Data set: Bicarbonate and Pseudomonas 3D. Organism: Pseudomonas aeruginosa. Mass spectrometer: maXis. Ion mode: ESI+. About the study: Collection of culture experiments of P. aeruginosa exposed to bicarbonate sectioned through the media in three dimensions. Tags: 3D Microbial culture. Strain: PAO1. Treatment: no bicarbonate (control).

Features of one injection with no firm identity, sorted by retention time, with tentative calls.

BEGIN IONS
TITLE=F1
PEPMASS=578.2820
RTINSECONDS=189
116.071 9 C5H10NO2+
136.075 27 C8H10NO+
139.083 10
158.161 12
185.130 20
202.901 11
213.086 16 C9H13N2O4+
213.159 8 C11H21N2O2+
226.030 9
231.098 100 C9H15N2O5+
232.098 11
261.157 9
326.162 8
348.192 8 C18H26N3O4+
357.217 8 C21H29N2O3+
379.172 8
394.163 16 C18H24N3O7+ loss of C9H16N2O2
395.154 8 C17H23N4O7+ loss of C10H17NO2
413.142 8
421.193 10 C16H29N4O9+ loss of C11H11N
456.161 8 C24H26NO8+ loss of C3H14N4O
457.147 8
469.008 9
473.098 8
531.825 8
536.286 8
537.221 8
538.309 9
END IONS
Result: Best ion formula, uncertain: C27H40N5O9+. Estimated probability 0.59.
Possible structures for C27H39N5O9 [M+H]+ (probability): 10% CC(C)CC(NC(=O)C(C)N)C(=O)NC(Cc1ccc(O)cc1)C(=O)N1CCCC1C(=O)NC(CC(=O)O)C(=O)O (in silico) | 90% something else

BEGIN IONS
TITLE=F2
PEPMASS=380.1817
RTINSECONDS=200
88.040 14 C3H6NO2+
98.022 13
102.067 12 C3H8N3O+
103.051 13
116.070 28 C5H10NO2+
120.081 94 C8H10N+
121.088 15 C8H11N+•
121.107 12
125.024 12 C6H5O3+
127.086 36 C6H11N2O+
128.044 14 C4H6N3O2+
128.069 38
128.092 13
129.099 12
142.087 85 C7H12NO2+
152.072 20
153.080 16
154.090 14
157.051 12
167.091 13 C6H15O5+
169.099 27
170.083 31 C11H10N2+•
187.110 100 C11H13N3+•
189.114 12
215.104 12 C12H13N3O+•
249.074 14
285.969 12
331.216 14
END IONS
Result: C18H26N3O6+; most likely C18H25N3O6 as [M+H]+. No structure assigned. Estimated probability 0.81.
Possible structures for C18H25N3O6 [M+H]+ (probability): 38% Asp-Val-Phe, CC(C)C(NC(=O)C(N)CC(=O)O)C(=O)NC(Cc1ccccc1)C(=O)O | 6% Val-Asp-Phe, CC(C)C(N)C(=O)NC(CC(=O)O)C(=O)NC(Cc1ccccc1)C(=O)O | 56% something else

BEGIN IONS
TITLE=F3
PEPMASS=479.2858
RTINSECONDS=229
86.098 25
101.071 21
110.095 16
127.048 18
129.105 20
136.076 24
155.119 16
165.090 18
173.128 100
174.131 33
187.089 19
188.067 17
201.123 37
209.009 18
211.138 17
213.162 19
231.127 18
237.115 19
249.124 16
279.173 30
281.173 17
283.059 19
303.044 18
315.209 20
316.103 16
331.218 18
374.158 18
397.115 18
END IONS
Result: Small ions: 155.119 C8H15N2O+, 101.071 C4H9N2O+.

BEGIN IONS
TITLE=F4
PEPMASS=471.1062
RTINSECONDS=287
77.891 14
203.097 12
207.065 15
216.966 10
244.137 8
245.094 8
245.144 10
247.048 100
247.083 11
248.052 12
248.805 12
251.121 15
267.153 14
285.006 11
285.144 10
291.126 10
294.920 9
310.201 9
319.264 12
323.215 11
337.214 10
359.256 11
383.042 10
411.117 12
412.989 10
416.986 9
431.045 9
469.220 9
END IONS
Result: Best ion formula, uncertain: C26H16N4NaO4+. This ion alone may not settle the call.

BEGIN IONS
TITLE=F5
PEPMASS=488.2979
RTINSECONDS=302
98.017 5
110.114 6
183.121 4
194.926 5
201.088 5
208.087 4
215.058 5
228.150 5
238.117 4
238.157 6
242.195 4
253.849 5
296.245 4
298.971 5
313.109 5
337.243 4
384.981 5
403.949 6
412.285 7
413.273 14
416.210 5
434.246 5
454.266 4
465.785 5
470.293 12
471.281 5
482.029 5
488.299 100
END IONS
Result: Best ion formula, uncertain: C26H43NNaO6+.

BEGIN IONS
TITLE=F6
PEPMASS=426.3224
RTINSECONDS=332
99.047 8
133.100 11 C10H13+
145.100 16 C11H13+
146.104 9
159.118 13
161.136 13
183.117 8 C14H15+
186.869 8
199.148 13 C15H19+
201.158 8
209.133 15 C16H17+
209.156 9
210.134 9 C8H20NO5+
213.166 12
225.161 10
227.140 13
227.181 14
229.156 8
245.155 13
260.165 10
273.188 12
331.153 8
337.250 16 C24H33O+ loss of H11NO4
355.109 8
355.263 100 C24H35O2+ loss of H9NO3
356.267 12
373.275 12 C24H37O3+ loss of 2 H2O + NH3
374.284 12 C24H38O3+•
END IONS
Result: [M+NH4]+ of C24H40O5; a weak lead is cholic acid, CC(CCC(=O)O)C1CCC2C3C(O)CC4CC(O)CCC4(C)C3CC(O)C12C or something close to it. Class: Steroids and steroid derivatives. Estimated probability 0.62.
Possible structures for C24H40O5 [M+NH4]+ (probability): 19% Muricholic acid, CC(CCC(=O)O)C1CCC2C3C(O)C(O)C4CC(O)CCC4(C)C3CCC12C | 11% cholic acid, CC(CCC(=O)O)C1CCC2C3C(O)CC4CC(O)CCC4(C)C3CC(O)C12C | 5% avicholic acid, CC(CCC(=O)O)C1C(O)CC2C3C(O)CC4CC(O)CCC4(C)C3CCC21C | 5% 1,3,12-Trihydroxycholan-24-oic acid, CC(CCC(=O)O)C1CCC2C3CCC4CC(O)CC(O)C4(C)C3CC(O)C12C | 4% CC(CCC(=O)O)C1CCC2C3C(O)CC4CCC(O)CC4(C)C3CC(O)C12C | 56% something else

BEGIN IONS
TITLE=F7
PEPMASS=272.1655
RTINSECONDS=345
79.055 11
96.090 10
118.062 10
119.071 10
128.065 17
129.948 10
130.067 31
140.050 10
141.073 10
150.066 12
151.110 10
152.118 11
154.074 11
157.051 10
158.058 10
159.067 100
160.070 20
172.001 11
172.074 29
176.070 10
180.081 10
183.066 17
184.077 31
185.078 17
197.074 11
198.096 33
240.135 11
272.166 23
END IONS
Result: Small ions: 79.055 C6H7+.

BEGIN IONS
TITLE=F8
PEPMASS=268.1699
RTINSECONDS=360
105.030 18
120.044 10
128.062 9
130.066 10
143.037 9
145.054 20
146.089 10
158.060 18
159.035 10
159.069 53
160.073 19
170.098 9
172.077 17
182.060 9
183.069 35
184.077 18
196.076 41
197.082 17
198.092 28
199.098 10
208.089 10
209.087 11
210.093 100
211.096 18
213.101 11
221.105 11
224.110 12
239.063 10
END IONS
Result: Composition C18H22NO+; not identified further. This scan alone may not settle the call.

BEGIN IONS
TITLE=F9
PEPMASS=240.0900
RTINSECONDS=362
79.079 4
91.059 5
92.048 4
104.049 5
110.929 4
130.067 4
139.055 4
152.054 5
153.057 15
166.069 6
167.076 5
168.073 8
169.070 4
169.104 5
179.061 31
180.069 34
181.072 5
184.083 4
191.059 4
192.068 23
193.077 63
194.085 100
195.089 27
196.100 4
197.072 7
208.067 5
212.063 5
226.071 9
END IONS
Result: Mass differences fit CH2O2 to 194.085, C2H4O2 to 180.069.

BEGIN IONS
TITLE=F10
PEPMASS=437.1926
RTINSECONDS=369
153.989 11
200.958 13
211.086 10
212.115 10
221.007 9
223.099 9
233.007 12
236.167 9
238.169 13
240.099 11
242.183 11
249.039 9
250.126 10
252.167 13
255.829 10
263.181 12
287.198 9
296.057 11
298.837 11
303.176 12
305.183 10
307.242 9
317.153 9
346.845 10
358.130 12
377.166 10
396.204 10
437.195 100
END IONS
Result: Best ion formula, uncertain: C24H30NaO6+. This scan alone may not settle the call.

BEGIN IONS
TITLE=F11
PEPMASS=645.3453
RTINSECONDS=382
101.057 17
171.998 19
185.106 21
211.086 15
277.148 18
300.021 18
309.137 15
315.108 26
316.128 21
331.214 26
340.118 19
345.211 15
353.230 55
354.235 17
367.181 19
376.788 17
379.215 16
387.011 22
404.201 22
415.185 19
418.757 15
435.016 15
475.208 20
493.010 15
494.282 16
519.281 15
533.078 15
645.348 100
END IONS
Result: Best ion formula, uncertain: C30H54NaO13+. This scan alone may not settle the call.

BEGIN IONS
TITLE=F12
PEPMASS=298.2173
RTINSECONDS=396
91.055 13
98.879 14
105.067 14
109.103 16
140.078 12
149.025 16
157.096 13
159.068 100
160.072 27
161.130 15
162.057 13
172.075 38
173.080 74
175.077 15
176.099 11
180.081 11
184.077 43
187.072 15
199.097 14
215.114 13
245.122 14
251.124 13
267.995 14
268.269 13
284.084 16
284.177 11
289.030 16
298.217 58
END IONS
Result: Small ions: 91.055 C7H7+.

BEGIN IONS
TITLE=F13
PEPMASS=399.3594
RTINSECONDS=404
95.085 11 C7H11+
136.923 12
145.065 14 C10H9O+
148.114 11
155.176 11
172.135 11
175.146 9
185.088 11
190.061 8
203.134 10
213.060 13
225.197 14 C13H25N2O+ loss of C10H22O2
240.112 9
242.923 11
281.137 8
289.094 8
296.295 100 C19H38NO+ loss of C4H9NO2
297.222 10
297.304 28
298.305 9
300.365 8
321.313 9 C22H41O+ loss of CH6N2O2
327.197 11
334.122 8
339.221 8
355.206 8
372.211 8
379.336 11
END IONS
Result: C23H47N2O3+; most likely C23H46N2O3 as [M+H]+. No structure assigned. Class: Carboxylic acids and derivatives. Estimated probability 0.74.
Possible structures for C23H46N2O3 [M+H]+ (probability): 50% pendecamaine, CCCCCCCCCCCCCCCC(=O)NCCC[N+](C)(C)CC(=O)[O-] | 50% something else

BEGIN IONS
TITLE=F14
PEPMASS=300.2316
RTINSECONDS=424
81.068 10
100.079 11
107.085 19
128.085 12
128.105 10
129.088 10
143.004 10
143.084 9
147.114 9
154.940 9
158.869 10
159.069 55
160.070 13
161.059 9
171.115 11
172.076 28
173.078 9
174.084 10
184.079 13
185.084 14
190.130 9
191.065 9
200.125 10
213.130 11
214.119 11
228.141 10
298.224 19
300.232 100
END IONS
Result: Best ion formula, uncertain: C20H30NO+.

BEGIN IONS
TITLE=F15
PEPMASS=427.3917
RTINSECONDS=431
107.970 13
127.146 9
135.089 15
139.002 11
139.047 9
149.137 8
173.092 8 C7H13N2O3+
184.072 8
187.075 11
196.018 11
207.171 8 C9H23N2O3+
213.098 9
271.157 8
271.763 10
279.123 7
283.159 9
284.301 9
311.195 9
314.098 10
324.051 9
324.326 100 C21H42NO+ loss of C4H9NO2
325.331 40
326.332 14
337.203 10
355.258 11
371.252 9
378.263 8
379.176 9
END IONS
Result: Best ion formula, uncertain: C25H51N2O3+. This scan alone may not settle the call. Estimated probability 0.73.
Possible structures for C25H50N2O3 [M+H]+ (probability): 25% carboxymethyl-dimethyl-[3-(octadecanoylamino)propyl]azanium, CCCCCCCCCCCCCCCCCC(=O)NCCC[N+](C)(C)CC(=O)[O-] | 6% CC(C)CCCCCCCCCCCCCCC(=O)NCCC[N+](C)(C)CC(=O)[O-] | 69% something else

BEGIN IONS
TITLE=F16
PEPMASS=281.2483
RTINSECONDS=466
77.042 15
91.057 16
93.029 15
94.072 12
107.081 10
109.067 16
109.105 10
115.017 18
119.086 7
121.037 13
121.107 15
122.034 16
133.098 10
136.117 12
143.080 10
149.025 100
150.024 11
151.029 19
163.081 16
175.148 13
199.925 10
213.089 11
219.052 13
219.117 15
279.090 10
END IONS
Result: Best ion formula, uncertain: C18H33O2+. This scan alone may not settle the call. Much of the strong signal is not assigned to this ion.

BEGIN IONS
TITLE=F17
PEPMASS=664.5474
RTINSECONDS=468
177.919 9
227.206 7
232.919 7
259.089 8
304.263 8 C20H34NO+
308.924 7
313.029 8
321.240 33 C20H33O3+
322.252 8 C23H32N+
333.258 10 C25H33+
353.171 7
354.158 7
355.213 7
361.238 8 C22H33O4+
365.207 8
365.237 7
366.301 100 C22H40NO3+
367.166 7
367.300 31
369.188 7
369.300 7 C22H41O4+
370.219 8 C19H32NO6+
377.236 9
379.273 7
421.234 7
426.821 12
528.375 7
545.295 7
END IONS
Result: Best ion formula, uncertain: C40H74NO6+. This scan alone may not settle the call. Estimated probability 0.80.

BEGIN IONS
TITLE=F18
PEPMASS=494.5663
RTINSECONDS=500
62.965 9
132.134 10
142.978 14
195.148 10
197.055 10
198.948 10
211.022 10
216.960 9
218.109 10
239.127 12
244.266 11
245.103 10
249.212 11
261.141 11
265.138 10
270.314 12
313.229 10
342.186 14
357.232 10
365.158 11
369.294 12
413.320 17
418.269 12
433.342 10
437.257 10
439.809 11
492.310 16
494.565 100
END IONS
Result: Best ion formula, uncertain: C34H72N+. Much of the strong signal is not assigned to this ion.

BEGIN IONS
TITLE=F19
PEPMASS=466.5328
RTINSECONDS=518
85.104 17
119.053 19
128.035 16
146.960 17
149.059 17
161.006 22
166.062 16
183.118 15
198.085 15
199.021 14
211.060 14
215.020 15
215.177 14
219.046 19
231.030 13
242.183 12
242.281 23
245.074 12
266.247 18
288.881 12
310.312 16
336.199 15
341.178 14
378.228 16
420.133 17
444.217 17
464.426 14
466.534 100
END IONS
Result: Best ion formula, uncertain: C32H68N+. This scan alone may not settle the call. Much of the strong signal is not assigned to this ion.
